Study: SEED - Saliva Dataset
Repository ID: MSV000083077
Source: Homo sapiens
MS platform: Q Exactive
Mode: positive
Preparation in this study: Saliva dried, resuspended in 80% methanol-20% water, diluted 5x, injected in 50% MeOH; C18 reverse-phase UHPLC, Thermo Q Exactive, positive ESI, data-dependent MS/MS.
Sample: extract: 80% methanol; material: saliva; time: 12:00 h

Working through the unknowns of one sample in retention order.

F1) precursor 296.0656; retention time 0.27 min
70.0655 = 1 / 86.0966 = 17 [C5H12N+] / 96.9219 = 4 / 98.9190 = 3 / 104.1070 = 100 [C5H14NO+ choline] / 105.1103 = 2 / 112.8958 = 14 / 114.8930 = 5
164.9302 = 6 / 180.9043 = 50 / 198.8750 = 1 / 228.9468 = 2 / 236.9928 = 26 [C5H11KO6P+] / 260.8449 = 2 / 296.0662 = 28 [C8H20KNO6P+ precursor]
Annotation: Likely Glycero-3-phosphocholine, C[N+](C)(C)CCOP(=O)([O-])OCC(O)CO (C8H20NO6P, [M+K]+).
Structure candidates for C8H20NO6P [M+K]+, most likely first: Glycero-3-phosphocholine, C[N+](C)(C)CCOP(=O)([O-])OCC(O)CO, p=0.89; other, p=0.11

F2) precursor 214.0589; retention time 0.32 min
70.0655 = 100 [C4H8N+] / 71.0688 = 7 / 109.0523 = 5 / 110.0712 = 6 [C5H8N3+] / 116.0706 = 25 [C5H10NO2+] / 122.0600 = 4 / 150.0550 = 5 / 151.0860 = 4
152.0707 = 40 / 153.1024 = 4 / 155.0818 = 7 / 168.0651 = 4 / 169.0970 = 7 / 177.0655 = 5 / 179.0818 = 3 / 195.0761 = 4
196.0602 = 5 / 197.1062 = 9
Annotation: Ion C6H13KN3O3+, likely [M+K]+ of C6H13N3O3; structure open. Another ion of the same compound would help confirm this.

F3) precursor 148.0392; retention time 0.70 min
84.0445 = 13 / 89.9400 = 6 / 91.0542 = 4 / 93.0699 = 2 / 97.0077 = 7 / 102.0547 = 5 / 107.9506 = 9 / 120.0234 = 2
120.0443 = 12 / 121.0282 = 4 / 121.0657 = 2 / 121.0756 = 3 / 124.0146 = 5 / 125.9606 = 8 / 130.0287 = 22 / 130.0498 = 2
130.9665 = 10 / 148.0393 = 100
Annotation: Ion C8H6NO2+, likely [M+H]+ of C8H5NO2; structure open.

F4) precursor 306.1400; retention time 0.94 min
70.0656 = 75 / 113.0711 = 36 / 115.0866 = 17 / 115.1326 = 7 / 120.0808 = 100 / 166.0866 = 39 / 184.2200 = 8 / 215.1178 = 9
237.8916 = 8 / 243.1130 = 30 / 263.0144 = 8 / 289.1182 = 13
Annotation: Fragments with one fitting formula: 115.0866 C5H11N2O+, 113.0711 C5H9N2O+, 70.0656 C4H8N+. Commonly read as 70.0656 (proline immonium), though other structures fit.

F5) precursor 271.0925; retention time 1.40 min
57.9018 = 3 / 58.0098 = 2 / 70.0654 = 21 [C4H8N+] / 73.9872 = 2 / 84.0346 = 2 / 86.0965 = 4 / 88.0392 = 2 / 137.9850 = 2
139.0867 = 42 [C7H11N2O+] / 142.0486 = 3 / 163.0858 = 4 / 183.0763 = 44 [C8H11N2O3+] / 229.0819 = 100 [C9H13N2O5+] / 254.0867 = 3 / 271.0912 = 6 [C11H15N2O6+ precursor]
Annotation: Ion C11H15N2O6+, likely [M+H]+ of C11H14N2O6; structure open. Likely class: Carboxylic acids and derivatives.

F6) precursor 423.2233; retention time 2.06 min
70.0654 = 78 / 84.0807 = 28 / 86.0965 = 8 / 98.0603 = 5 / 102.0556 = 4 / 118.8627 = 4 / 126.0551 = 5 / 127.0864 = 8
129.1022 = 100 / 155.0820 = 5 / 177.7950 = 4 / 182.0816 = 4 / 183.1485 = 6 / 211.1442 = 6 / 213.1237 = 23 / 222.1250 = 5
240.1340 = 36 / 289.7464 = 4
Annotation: Fragments with one fitting formula: 129.1022 C6H13N2O+, 127.0864 C6H11N2O+, 126.0551 C6H8NO2+, 86.0965 C5H12N+, 84.0807 C5H10N+, 70.0654 C4H8N+. Commonly read as 84.0807 (lysine or pipecolate immonium), 70.0654 (proline immonium), though other structures fit. Formula candidates: C20H31N4O6+ (score 0.22, explains 82%).

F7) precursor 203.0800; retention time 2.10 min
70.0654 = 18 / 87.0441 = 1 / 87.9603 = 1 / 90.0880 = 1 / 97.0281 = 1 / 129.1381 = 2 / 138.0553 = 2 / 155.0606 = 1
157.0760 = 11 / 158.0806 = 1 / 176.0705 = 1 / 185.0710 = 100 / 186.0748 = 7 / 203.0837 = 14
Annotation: Best ion formula, uncertain: C9H12N2NaO2+. Another ion of the same compound would help confirm this.

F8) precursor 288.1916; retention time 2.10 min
66.0108 = 2 / 69.0701 = 3 / 70.0655 = 7 [C4H8N+] / 72.0811 = 10 [C4H10N+] / 86.0965 = 100 [C5H12N+] / 87.1000 = 3 / 118.0860 = 4 / 129.1024 = 9 [C6H13N2O+]
143.1179 = 4 / 171.1127 = 11 [C8H15N2O2+] / 175.1073 = 13 [C7H15N2O3+] / 193.8578 = 2 / 205.0236 = 2 / 219.8030 = 2
Annotation: Tentatively Ile-Gly-Val, CCC(C)C(N)C(=O)NCC(=O)NC(C(=O)O)C(C)C or a related isomer (C13H25N3O4, [M+H]+).
Structure candidates for C13H25N3O4 [M+H]+, most likely first: Ile-Gly-Val, CCC(C)C(N)C(=O)NCC(=O)NC(C(=O)O)C(C)C, p=0.57; Leu-Gly-Val, CC(C)CC(N)C(=O)NCC(=O)NC(C(=O)O)C(C)C, p=0.06; other, p=0.37

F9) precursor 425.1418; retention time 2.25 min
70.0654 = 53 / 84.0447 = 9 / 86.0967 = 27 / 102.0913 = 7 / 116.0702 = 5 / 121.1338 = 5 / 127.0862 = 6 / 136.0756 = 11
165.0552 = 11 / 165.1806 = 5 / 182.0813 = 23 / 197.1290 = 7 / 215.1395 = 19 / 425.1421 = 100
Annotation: Fragments with one fitting formula: 136.0756 C8H10NO+, 116.0702 C5H10NO2+, 102.0913 C5H12NO+, 86.0967 C5H12N+, 84.0447 C4H6NO+, 70.0654 C4H8N+. Commonly read as 136.0756 (tyrosine immonium), 86.0967 (leucine or isoleucine immonium), 84.0447 (glutamate or glutamine fragment), though other structures fit. Formula candidates: C15H25N2O12+ (score 0.12, explains 90%).

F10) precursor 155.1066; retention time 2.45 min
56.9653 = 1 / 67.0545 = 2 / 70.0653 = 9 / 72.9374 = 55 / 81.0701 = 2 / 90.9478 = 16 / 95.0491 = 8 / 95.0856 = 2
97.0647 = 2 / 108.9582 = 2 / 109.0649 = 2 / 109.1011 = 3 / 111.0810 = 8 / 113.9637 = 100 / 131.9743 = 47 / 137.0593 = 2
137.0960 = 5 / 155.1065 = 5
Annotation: Ion C9H15O2+, likely [M+H]+ of C9H14O2; structure open. Some main peaks are unassigned, so the spectrum may be mixed.

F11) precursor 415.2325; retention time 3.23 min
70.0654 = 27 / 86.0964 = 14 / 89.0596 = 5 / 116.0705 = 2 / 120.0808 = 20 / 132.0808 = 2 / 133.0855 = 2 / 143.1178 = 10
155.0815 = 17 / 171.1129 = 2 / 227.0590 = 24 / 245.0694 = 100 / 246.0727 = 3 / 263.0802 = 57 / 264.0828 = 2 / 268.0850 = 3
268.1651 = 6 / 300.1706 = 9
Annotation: Fragments with one fitting formula: 155.0815 C7H11N2O2+, 143.1178 C7H15N2O+, 120.0808 C8H10N+, 86.0964 C5H12N+, 70.0654 C4H8N+. Commonly read as 120.0808 (phenylalanine immonium), 70.0654 (proline immonium), though other structures fit.

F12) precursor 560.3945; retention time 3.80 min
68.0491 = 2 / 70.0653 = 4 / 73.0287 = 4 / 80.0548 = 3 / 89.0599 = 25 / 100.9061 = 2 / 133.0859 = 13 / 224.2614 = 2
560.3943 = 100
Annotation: Fragments with one fitting formula: 133.0859 C6H13O3+, 89.0599 C4H9O2+, 73.0287 C3H5O2+, 70.0653 C4H8N+, 68.0491 C4H6N+. Commonly read as 133.0859 (polyethylene glycol unit), 89.0599 (polyethylene glycol unit), though other structures fit.

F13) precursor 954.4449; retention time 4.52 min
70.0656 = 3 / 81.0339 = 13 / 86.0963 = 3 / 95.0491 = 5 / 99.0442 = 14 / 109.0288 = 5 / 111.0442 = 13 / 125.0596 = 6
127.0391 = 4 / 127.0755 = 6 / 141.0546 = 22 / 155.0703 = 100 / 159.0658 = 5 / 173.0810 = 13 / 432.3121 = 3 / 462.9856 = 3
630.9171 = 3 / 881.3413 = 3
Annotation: Fragments with one fitting formula: 173.0810 C8H13O4+, 155.0703 C8H11O3+, 141.0546 C7H9O3+, 127.0755 C7H11O2+, 125.0596 C7H9O2+, 111.0442 C6H7O2+, 109.0288 C6H5O2+, 99.0442 C5H7O2+, 95.0491 C6H7O+, 81.0339 C5H5O+.

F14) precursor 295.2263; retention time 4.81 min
57.0704 = 16 [C4H9+] / 67.0547 = 45 [C5H7+] / 71.0859 = 76 [C5H11+] / 79.0543 = 23 [C6H7+] / 81.0701 = 43 [C6H9+] / 83.0856 = 29 [C6H11+] / 93.0699 = 44 [C7H9+] / 95.0854 = 47 [C7H11+]
97.1013 = 32 [C7H13+] / 99.0804 = 58 [C6H11O+] / 107.0856 = 40 [C8H11+] / 109.1012 = 37 [C8H13+] / 119.0858 = 16 [C9H11+] / 121.1014 = 15 [C9H13+] / 135.1169 = 26 [C10H15+] / 151.1119 = 16 [C10H15O+]
277.2163 = 76 [C18H29O2+] / 295.2257 = 100 [C18H31O3+ precursor]
Annotation: Ion C18H31O3+, likely [M+H]+ of C18H30O3; structure open.

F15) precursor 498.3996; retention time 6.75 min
57.0703 = 22 [C4H9+] / 71.0858 = 19 [C5H11+] / 72.0933 = 3 / 85.1012 = 26 [C6H13+] / 89.0598 = 100 [C4H9O2+] / 133.0857 = 50 [C6H13O3+] / 173.1329 = 6 [C13H17+] / 177.1128 = 7 [C8H17O4+]
481.3752 = 4 [C25H53O8+]
Annotation: Tentatively CCCCCCCCCCCOCCOCCOCCOCCOCCOCCOCCO or a related isomer (C25H52O8, [M+NH4]+).
Structure candidates for C25H52O8 [M+NH4]+, most likely first: CCCCCCCCCCCOCCOCCOCCOCCOCCOCCOCCO, p=0.70; other, p=0.30
